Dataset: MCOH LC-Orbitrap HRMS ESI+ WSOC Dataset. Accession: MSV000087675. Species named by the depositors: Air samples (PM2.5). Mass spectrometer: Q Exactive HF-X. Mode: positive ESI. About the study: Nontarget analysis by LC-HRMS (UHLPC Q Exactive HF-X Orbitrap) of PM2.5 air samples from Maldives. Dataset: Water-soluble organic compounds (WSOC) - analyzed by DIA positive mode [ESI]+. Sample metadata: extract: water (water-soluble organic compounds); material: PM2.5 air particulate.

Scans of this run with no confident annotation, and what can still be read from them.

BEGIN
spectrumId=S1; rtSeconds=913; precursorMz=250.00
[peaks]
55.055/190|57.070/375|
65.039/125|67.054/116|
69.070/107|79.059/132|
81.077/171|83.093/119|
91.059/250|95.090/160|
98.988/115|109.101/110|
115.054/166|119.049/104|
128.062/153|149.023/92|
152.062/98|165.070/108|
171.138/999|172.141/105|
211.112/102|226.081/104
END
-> Likely siloxane background ion. A better scan would help confirm this.

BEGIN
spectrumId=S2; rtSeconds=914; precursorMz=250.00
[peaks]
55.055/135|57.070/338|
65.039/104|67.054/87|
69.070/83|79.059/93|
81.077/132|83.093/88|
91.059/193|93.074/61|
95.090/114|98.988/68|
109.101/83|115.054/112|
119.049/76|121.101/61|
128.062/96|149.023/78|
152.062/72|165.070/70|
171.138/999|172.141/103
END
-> Likely siloxane background ion. A better scan would help confirm this.

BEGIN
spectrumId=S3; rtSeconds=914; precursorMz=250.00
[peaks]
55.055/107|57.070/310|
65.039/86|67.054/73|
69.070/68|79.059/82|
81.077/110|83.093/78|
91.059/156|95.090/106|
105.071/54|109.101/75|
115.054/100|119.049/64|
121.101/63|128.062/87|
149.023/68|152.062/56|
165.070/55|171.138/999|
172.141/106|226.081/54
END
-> Likely siloxane background ion. A better scan would help confirm this.
